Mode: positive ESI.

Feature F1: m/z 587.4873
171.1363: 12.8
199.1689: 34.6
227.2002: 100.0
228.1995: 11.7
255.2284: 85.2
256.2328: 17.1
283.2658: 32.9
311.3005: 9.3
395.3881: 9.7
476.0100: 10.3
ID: Best ion formula, uncertain: C34H67O7+. This scan alone may not settle the call. Retention time: 9.7 min.

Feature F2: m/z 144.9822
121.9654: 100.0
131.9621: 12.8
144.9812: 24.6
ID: Best ion formula, uncertain: C5H2N2NaS+. This scan alone may not settle the call. Much of the strong signal is not assigned to this ion. Retention time: 10.1 min.

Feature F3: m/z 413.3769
81.0701: 1.8 = C6H9+
97.0644: 10.1 = C6H9O+
109.0643: 9.9 = C7H9O+
110.0699: 2.8
119.0854: 2.1 = C9H11+
131.0848: 1.9 = C10H11+
133.1028: 2.6
173.1306: 2.5 = C13H17+
395.3730: 5.1
413.3769: 100.0 = C29H49O+ (precursor)
ID: Best ion formula, uncertain: C29H49O+. Class: Steroids and steroid derivatives. Retention time: 9.9 min.
Possible structures for C29H48O [M+H]+ (probability): 8% CCC1CC2=CC(=O)CCC2(C)C2CCC3(C)C(C(C)CCCC(C)C)CCC3C12; 7% CC(C)CCCC(C)C1CCC2C3C(CCC12C)C1(C)CCC(=O)C=C1CC3(C)C; 85% not listed

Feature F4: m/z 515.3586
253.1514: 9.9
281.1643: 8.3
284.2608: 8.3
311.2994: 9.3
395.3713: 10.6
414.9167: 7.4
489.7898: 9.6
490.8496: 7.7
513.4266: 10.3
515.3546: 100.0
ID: Best ion formula, uncertain: C28H51O8+. This scan alone may not settle the call. Retention time: 10.0 min.

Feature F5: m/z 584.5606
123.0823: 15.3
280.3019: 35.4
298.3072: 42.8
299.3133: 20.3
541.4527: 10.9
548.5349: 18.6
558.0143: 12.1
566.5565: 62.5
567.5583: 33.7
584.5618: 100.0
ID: Best ion formula, uncertain: C36H74NO4+. Retention time: 9.9 min.

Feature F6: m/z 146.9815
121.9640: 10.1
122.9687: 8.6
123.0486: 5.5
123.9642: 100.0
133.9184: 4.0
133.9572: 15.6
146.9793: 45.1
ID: Likely inorganic or metal-containing ion. Retention time: 10.3 min.

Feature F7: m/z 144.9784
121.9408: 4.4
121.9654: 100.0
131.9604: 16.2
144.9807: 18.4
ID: Likely inorganic or metal-containing ion. Retention time: 10.5 min.

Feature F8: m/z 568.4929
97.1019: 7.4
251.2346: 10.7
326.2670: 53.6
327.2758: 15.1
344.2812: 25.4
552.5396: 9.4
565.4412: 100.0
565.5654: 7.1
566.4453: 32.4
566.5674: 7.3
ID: Ion formula C34H66NO5+; adduct and structure open. Retention time: 9.7 min.

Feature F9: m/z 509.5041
253.2628: 18.0 = C16H33N2+
254.2451: 99.4 = C16H32NO+
271.2721: 29.6 = C16H35N2O+
281.2952: 31.7 = C18H37N2+
282.2832: 49.4
283.2703: 16.2
299.3028: 35.3 = C18H39N2O+
327.3289: 17.1
489.1505: 15.0
509.4988: 100.0 = C32H65N2O2+ (precursor)
ID: Best ion formula, uncertain: C32H65N2O2+. This scan alone may not settle the call. Retention time: 9.7 min.

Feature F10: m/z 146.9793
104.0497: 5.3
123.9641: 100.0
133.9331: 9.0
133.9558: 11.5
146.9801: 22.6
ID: Likely inorganic or metal-containing ion. Retention time: 10.3 min.

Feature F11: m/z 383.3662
95.0851: 7.6 = C7H11+
109.1006: 9.7 = C8H13+
119.0832: 7.2
135.1142: 7.0
147.1163: 34.8 = C11H15+
161.1330: 24.4
175.1470: 8.6 = C13H19+
215.1790: 8.4 = C16H23+
301.2870: 6.9 = C22H37+
383.3655: 100.0 = C28H47+ (precursor)
ID: Tentatively Campesterol, CC(C)C(C)CCC(C)C1CCC2C3CC=C4CC(O)CCC4(C)C3CCC12C or a related isomer (C28H48O, [M+H-H2O]+). Retention time: 9.9 min.
Possible structures (probability): 17% Campesterol, CC(C)C(C)CCC(C)C1CCC2C3CC=C4CC(O)CCC4(C)C3CCC12C as [M+H-H2O]+; 6% C=C1CCC2(C)C(=CCC3C2CCC2(C)C(C(C)CCCC(C)C)CCC32)C1 as [M+H]+; 5% 6alpha-hydroxycampestanol, CC(C)C(C)CCC(C)C1CCC2C3CC(O)C4CC(O)CCC4(C)C3CCC12C as [M+H-2H2O]+; 72% not listed

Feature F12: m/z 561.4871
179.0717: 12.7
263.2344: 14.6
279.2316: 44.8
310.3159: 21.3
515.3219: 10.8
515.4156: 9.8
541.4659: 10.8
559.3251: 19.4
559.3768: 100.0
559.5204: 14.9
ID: Best ion formula, uncertain: C36H65O4+. Retention time: 9.9 min.

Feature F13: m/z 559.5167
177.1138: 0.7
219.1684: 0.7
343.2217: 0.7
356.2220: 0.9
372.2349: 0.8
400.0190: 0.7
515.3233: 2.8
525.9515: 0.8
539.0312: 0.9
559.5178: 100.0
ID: Best ion formula, uncertain: C34H68N2NaO2+. Another ion of the same compound would help confirm this. Retention time: 10.5 min.

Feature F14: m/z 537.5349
85.1056: 3.7
100.0760: 3.0
281.2952: 18.1 = C18H37N2+
282.2348: 4.2
282.2784: 100.0 = C18H36NO+
283.2812: 15.5
299.3038: 12.0 = C18H39N2O+
537.5354: 53.9 = C34H69N2O2+ (precursor)
ID: Tentatively N-[2-(hexadecanoylamino)ethyl]hexadecanamide, CCCCCCCCCCCCCCCC(=O)NCCNC(=O)CCCCCCCCCCCCCCC or a related isomer (C34H68N2O2, [M+H]+). Class: Fatty Acyls. Retention time: 10.4 min.
Possible structures for C34H68N2O2 [M+H]+ (probability): 65% N-[2-(hexadecanoylamino)ethyl]hexadecanamide, CCCCCCCCCCCCCCCC(=O)NCCNC(=O)CCCCCCCCCCCCCCC; 35% not listed

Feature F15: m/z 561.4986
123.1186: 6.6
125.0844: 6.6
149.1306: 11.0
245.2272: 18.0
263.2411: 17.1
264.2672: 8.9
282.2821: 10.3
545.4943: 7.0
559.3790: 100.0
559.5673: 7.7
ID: Best ion formula, uncertain: C33H66N2NaO3+. Another ion of the same compound would help confirm this. Retention time: 9.9 min.

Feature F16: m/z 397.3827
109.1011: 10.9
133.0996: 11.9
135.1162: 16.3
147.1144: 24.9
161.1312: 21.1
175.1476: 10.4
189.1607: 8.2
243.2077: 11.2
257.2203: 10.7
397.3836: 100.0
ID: Ion formula C29H49+; adduct and structure open. Retention time: 10.2 min.

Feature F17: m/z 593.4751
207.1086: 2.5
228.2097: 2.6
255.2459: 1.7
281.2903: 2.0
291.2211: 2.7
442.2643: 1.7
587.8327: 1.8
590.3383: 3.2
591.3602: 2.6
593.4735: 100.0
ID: Best ion formula, uncertain: C36H65O6+. This scan alone may not settle the call. Retention time: 10.3 min.

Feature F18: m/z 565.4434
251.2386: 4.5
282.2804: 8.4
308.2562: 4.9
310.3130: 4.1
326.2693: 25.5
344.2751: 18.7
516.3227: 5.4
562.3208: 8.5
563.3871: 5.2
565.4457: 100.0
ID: Best ion formula, uncertain: C32H62NaO6+. Another ion of the same compound would help confirm this. Retention time: 9.7 min.

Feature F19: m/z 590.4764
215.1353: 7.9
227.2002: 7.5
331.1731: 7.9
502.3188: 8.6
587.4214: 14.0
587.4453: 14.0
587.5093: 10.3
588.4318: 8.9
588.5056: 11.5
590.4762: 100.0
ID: Ion formula C34H65NNaO5+; adduct and structure open. Another ion of the same compound would help confirm this. Retention time: 9.7 min.

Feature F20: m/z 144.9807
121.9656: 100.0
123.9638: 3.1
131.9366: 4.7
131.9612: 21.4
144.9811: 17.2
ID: Likely inorganic or metal-containing ion. Retention time: 9.8 min.

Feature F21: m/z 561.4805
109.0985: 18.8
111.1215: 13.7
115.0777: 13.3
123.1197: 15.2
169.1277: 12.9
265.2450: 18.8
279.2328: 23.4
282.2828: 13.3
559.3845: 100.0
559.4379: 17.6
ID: Best ion formula, uncertain: C34H66NaO4+. Another ion of the same compound would help confirm this. Retention time: 9.9 min.

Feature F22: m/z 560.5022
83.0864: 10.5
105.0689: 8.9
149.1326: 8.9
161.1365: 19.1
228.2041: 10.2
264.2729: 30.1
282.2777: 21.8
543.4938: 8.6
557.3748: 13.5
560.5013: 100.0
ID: Ion formula C34H67NNaO3+; adduct and structure open. Another ion of the same compound would help confirm this. Retention time: 9.9 min.

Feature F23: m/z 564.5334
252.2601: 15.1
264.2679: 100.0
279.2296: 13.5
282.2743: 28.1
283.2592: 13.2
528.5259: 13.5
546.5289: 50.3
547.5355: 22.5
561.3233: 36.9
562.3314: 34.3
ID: Ion C36H70NO3+, likely [M+H]+ of C36H69NO3; structure open. Retention time: 9.9 min.

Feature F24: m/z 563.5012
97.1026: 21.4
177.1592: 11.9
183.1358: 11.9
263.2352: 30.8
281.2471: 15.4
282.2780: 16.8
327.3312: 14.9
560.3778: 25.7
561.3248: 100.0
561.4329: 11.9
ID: Best ion formula, uncertain: C36H67O4+. Much of the strong signal is not assigned to this ion. Retention time: 10.3 min.

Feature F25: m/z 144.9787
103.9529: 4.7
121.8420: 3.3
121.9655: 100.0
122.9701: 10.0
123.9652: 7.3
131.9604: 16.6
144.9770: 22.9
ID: Likely inorganic or metal-containing ion. This scan alone may not settle the call. Retention time: 10.1 min.

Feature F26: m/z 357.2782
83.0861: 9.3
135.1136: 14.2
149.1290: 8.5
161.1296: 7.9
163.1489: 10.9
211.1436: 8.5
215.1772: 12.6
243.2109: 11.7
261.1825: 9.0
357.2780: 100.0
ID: Ion formula C24H37O2+; adduct and structure open. Retention time: 9.7 min.

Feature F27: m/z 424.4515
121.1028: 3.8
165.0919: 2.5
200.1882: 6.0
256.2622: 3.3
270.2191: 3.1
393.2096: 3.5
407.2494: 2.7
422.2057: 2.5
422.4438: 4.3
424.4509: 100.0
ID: Best ion formula, uncertain: C28H58NO+. This scan alone may not settle the call. Retention time: 9.9 min.

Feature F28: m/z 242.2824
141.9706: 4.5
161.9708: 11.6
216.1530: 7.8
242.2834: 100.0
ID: Best ion formula, uncertain: C16H36N+. Retention time: 10.3 min.

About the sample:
Source: Homo sapiens
Mass spectrometer: maXis
Study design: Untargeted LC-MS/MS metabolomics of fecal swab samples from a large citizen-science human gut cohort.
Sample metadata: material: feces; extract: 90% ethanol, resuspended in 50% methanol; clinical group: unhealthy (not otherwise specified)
Title: AmericanGut3K dataset
Tags: Fecal
MassIVE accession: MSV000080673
